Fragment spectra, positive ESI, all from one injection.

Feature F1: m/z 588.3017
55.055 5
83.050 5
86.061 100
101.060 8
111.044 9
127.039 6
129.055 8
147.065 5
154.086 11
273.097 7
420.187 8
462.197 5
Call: Best ion formula, uncertain: C28H46NO12+. Confidence 0.64. Collision energy 27.5.
Peak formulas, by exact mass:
m/z 55.055 C4H7+
m/z 83.050 C5H7O+
m/z 86.061 C4H8NO+
m/z 101.060 C5H9O2+
m/z 111.044 C6H7O2+
m/z 127.039 C6H7O3+
m/z 129.055 C6H9O3+
m/z 147.065 C6H11O4+
m/z 154.086 C8H12NO2+
m/z 273.097 C12H17O7+
m/z 420.187 C18H30NO10+
m/z 462.197 C20H32NO11+

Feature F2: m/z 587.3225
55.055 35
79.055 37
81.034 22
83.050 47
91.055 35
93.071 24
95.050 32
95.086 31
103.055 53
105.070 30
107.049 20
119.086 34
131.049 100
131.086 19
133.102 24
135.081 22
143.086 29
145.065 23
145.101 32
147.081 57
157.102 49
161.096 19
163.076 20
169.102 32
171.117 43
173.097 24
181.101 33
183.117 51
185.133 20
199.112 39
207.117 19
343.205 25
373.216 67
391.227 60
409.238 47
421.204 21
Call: Tentative formulas, best first: C33H47O9+ (score 0.56, explains 85%). Under C33H47O9+: assigned ions: 409.238 C26H33O4+, 391.227 C26H31O3+, 207.117 C16H15+, 199.112 C14H15O+, 185.133 C14H17+, 183.117 C14H15+, 181.101 C14H13+, 173.097 C12H13O+, 171.117 C13H15+, 169.102 C13H13+, 163.076 C10H11O2+, 161.096 C11H13O+, 157.102 C12H13+, 147.081 C10H11O+, 145.101 C11H13+, 145.065 C10H9O+, 143.086 C11H11+, 135.081 C9H11O+, 133.102 C10H13+, 131.086 C10H11+, 131.049 C9H7O+, 119.086 C9H11+, 107.049 C7H7O+, 105.070 C8H9+, 103.055 C8H7+, 95.086 C7H11+, 95.050 C6H7O+, 93.071 C7H9+, 91.055 C7H7+, 83.050 C5H7O+, 81.034 C5H5O+, 79.055 C6H7+, 55.055 C4H7+. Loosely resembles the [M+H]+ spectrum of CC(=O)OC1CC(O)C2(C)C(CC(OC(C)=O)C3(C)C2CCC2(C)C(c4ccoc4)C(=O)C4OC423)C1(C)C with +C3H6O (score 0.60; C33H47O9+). Collision energy 27.5.

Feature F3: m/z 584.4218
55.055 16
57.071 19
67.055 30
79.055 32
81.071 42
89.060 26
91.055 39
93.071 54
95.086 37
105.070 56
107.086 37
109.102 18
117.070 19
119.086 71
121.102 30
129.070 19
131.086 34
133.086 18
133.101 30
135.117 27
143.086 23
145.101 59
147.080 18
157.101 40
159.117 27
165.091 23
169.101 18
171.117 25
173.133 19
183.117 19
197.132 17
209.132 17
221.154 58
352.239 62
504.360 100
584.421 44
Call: Small ions: 173.133 C13H17+, 171.117 C13H15+, 169.101 C13H13+, 159.117 C12H15+, 157.101 C12H13+, 147.080 C10H11O+, 145.101 C11H13+, 143.086 C11H11+, 135.117 C10H15+, 133.101 C10H13+, 133.086 C6H13O3+, 131.086 C10H11+, 129.070 C10H9+, 121.102 C9H13+, 119.086 C9H11+, 117.070 C9H9+, 109.102 C8H13+, 107.086 C8H11+, 105.070 C8H9+, 95.086 C7H11+, 93.071 C7H9+, 91.055 C7H7+, 89.060 C4H9O2+, 81.071 C6H9+. Collision energy 27.5.

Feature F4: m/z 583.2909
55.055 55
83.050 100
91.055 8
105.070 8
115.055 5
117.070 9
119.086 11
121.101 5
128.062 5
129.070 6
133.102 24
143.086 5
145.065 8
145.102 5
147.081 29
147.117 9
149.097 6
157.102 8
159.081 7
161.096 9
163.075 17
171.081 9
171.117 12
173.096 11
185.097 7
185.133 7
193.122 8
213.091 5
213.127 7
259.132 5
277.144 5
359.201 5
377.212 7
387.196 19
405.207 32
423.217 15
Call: [M+H]+ of C33H42O9; a weak lead is 1-O-Deacetylohchinolide B, CC=C(C)C(=O)OC1C2OCC3(C)C(OC(C)=O)CC(O)C(C)(C23)C2CC(=O)OC3CC(c4ccoc4)C(C)=C3C12C or something close to it. Confidence 0.51. Collision energy 27.5.
Peak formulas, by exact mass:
m/z 55.055 C4H7+
m/z 83.050 C5H7O+
m/z 91.055 C7H7+
m/z 105.070 C8H9+
m/z 115.055 C9H7+
m/z 117.070 C9H9+
m/z 119.086 C9H11+
m/z 121.101 C9H13+
m/z 129.070 C10H9+
m/z 133.102 C10H13+
m/z 143.086 C11H11+
m/z 145.065 C10H9O+
m/z 145.102 C11H13+
m/z 147.081 C10H11O+
m/z 147.117 C11H15+
m/z 149.097 C10H13O+
m/z 157.102 C12H13+
m/z 159.081 C11H11O+
m/z 161.096 C11H13O+
m/z 163.075 C10H11O2+
m/z 171.081 C12H11O+
m/z 171.117 C13H15+
m/z 173.096 C12H13O+
m/z 185.097 C13H13O+
m/z 185.133 C14H17+
m/z 193.122 C12H17O2+
m/z 213.091 C14H13O2+
m/z 213.127 C15H17O+
m/z 277.144 C16H21O4+
m/z 359.201 C25H27O2+
m/z 377.212 C25H29O3+
m/z 387.196 C26H27O3+
m/z 405.207 C26H29O4+
m/z 423.217 C26H31O5+

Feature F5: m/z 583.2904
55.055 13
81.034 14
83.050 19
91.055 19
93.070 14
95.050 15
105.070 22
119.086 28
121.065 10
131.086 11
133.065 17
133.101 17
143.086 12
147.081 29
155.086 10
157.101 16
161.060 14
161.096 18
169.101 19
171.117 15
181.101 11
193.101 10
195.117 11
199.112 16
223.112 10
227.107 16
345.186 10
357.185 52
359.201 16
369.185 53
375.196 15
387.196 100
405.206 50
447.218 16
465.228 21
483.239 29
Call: C33H43O9+; most likely C33H42O9 as [M+H]+. No structure assigned. Confidence 0.74. Collision energy 27.5.
Peak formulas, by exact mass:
m/z 55.055 C4H7+
m/z 81.034 C5H5O+
m/z 83.050 C5H7O+
m/z 91.055 C7H7+
m/z 93.070 C7H9+
m/z 95.050 C6H7O+
m/z 105.070 C8H9+
m/z 119.086 C9H11+
m/z 121.065 C8H9O+
m/z 131.086 C10H11+
m/z 133.065 C9H9O+
m/z 133.101 C10H13+
m/z 143.086 C11H11+
m/z 147.081 C10H11O+
m/z 155.086 C12H11+
m/z 157.101 C12H13+
m/z 161.060 C10H9O2+
m/z 161.096 C11H13O+
m/z 169.101 C13H13+
m/z 171.117 C13H15+
m/z 181.101 C14H13+
m/z 193.101 C15H13+
m/z 195.117 C15H15+
m/z 199.112 C14H15O+
m/z 223.112 C16H15O+
m/z 227.107 C15H15O2+
m/z 345.186 C24H25O2+
m/z 357.185 C25H25O2+
m/z 359.201 C25H27O2+
m/z 375.196 C25H27O3+
m/z 387.196 C26H27O3+
m/z 405.206 C26H29O4+
m/z 447.218 C28H31O5+
m/z 465.228 C28H33O6+
m/z 483.239 C28H35O7+
Chance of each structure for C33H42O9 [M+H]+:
0.15 1-O-Deacetylohchinolide B, CC=C(C)C(=O)OC1C2OCC3(C)C(OC(C)=O)CC(O)C(C)(C23)C2CC(=O)OC3CC(c4ccoc4)C(C)=C3C12C
0.85 none of these

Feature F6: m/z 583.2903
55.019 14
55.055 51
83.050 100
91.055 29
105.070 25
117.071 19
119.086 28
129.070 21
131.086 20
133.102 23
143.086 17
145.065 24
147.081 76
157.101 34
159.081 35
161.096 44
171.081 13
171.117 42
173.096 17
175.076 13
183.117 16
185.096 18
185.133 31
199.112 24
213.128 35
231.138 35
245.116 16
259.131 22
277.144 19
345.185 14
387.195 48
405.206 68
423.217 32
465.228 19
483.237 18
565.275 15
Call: [M+H]+ of C33H42O9; a weak lead is 1-O-Deacetylohchinolide B, CC=C(C)C(=O)OC1C2OCC3(C)C(OC(C)=O)CC(O)C(C)(C23)C2CC(=O)OC3CC(c4ccoc4)C(C)=C3C12C or something close to it. Confidence 0.51. Collision energy 27.5.
Peak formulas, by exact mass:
m/z 55.019 C3H3O+
m/z 55.055 C4H7+
m/z 83.050 C5H7O+
m/z 91.055 C7H7+
m/z 105.070 C8H9+
m/z 117.071 C9H9+
m/z 119.086 C9H11+
m/z 129.070 C10H9+
m/z 131.086 C10H11+
m/z 133.102 C10H13+
m/z 143.086 C11H11+
m/z 145.065 C10H9O+
m/z 147.081 C10H11O+
m/z 157.101 C12H13+
m/z 159.081 C11H11O+
m/z 161.096 C11H13O+
m/z 171.081 C12H11O+
m/z 171.117 C13H15+
m/z 173.096 C12H13O+
m/z 175.076 C11H11O2+
m/z 183.117 C14H15+
m/z 185.096 C13H13O+
m/z 185.133 C14H17+
m/z 199.112 C14H15O+
m/z 213.128 C15H17O+
m/z 231.138 C15H19O2+
m/z 277.144 C16H21O4+
m/z 345.185 C24H25O2+
m/z 405.206 C26H29O4+
m/z 423.217 C26H31O5+
m/z 465.228 C28H33O6+

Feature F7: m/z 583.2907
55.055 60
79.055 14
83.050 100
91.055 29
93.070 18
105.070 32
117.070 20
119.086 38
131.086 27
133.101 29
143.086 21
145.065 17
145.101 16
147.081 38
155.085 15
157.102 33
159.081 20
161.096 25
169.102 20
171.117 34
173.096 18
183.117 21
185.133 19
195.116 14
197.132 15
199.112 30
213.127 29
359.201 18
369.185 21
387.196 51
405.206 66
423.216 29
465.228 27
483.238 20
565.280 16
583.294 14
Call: [M+H]+ of C33H42O9; a weak lead is 1-O-Deacetylohchinolide B, CC=C(C)C(=O)OC1C2OCC3(C)C(OC(C)=O)CC(O)C(C)(C23)C2CC(=O)OC3CC(c4ccoc4)C(C)=C3C12C or something close to it. Confidence 0.51. Collision energy 27.5.
Peak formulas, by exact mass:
m/z 55.055 C4H7+
m/z 79.055 C6H7+
m/z 83.050 C5H7O+
m/z 91.055 C7H7+
m/z 93.070 C7H9+
m/z 105.070 C8H9+
m/z 117.070 C9H9+
m/z 119.086 C9H11+
m/z 131.086 C10H11+
m/z 133.101 C10H13+
m/z 143.086 C11H11+
m/z 145.065 C10H9O+
m/z 145.101 C11H13+
m/z 147.081 C10H11O+
m/z 155.085 C12H11+
m/z 157.102 C12H13+
m/z 159.081 C11H11O+
m/z 161.096 C11H13O+
m/z 169.102 C13H13+
m/z 171.117 C13H15+
m/z 173.096 C12H13O+
m/z 183.117 C14H15+
m/z 185.133 C14H17+
m/z 195.116 C15H15+
m/z 197.132 C15H17+
m/z 199.112 C14H15O+
m/z 213.127 C15H17O+
m/z 359.201 C25H27O2+
m/z 387.196 C26H27O3+
m/z 405.206 C26H29O4+
m/z 465.228 C28H33O6+
m/z 483.238 C28H35O7+
m/z 565.280 C33H41O8+ (loss of H2O)
m/z 583.294 C33H43O9+ (precursor)

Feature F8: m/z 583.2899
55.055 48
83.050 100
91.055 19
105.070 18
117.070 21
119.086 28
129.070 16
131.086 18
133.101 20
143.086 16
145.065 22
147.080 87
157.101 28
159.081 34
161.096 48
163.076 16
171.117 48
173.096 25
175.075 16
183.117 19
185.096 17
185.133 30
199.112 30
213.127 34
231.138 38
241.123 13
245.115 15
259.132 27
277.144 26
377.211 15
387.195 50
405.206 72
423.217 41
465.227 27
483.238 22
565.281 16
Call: [M+H]+ of C33H42O9; a weak lead is 1-O-Deacetylohchinolide B, CC=C(C)C(=O)OC1C2OCC3(C)C(OC(C)=O)CC(O)C(C)(C23)C2CC(=O)OC3CC(c4ccoc4)C(C)=C3C12C or something close to it. Confidence 0.51. Collision energy 27.5.
Peak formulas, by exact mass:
m/z 55.055 C4H7+
m/z 83.050 C5H7O+
m/z 91.055 C7H7+
m/z 105.070 C8H9+
m/z 117.070 C9H9+
m/z 119.086 C9H11+
m/z 129.070 C10H9+
m/z 131.086 C10H11+
m/z 133.101 C10H13+
m/z 143.086 C11H11+
m/z 145.065 C10H9O+
m/z 147.080 C10H11O+
m/z 157.101 C12H13+
m/z 159.081 C11H11O+
m/z 161.096 C11H13O+
m/z 163.076 C10H11O2+
m/z 171.117 C13H15+
m/z 173.096 C12H13O+
m/z 175.075 C11H11O2+
m/z 183.117 C14H15+
m/z 185.096 C13H13O+
m/z 185.133 C14H17+
m/z 199.112 C14H15O+
m/z 213.127 C15H17O+
m/z 231.138 C15H19O2+
m/z 241.123 C16H17O2+
m/z 277.144 C16H21O4+
m/z 377.211 C25H29O3+
m/z 387.195 C26H27O3+
m/z 405.206 C26H29O4+
m/z 423.217 C26H31O5+
m/z 465.227 C28H33O6+
m/z 483.238 C28H35O7+
m/z 565.281 C33H41O8+ (loss of H2O)

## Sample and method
Source given for the study: Melia azedarach
Acquired on: Q Exactive
Study: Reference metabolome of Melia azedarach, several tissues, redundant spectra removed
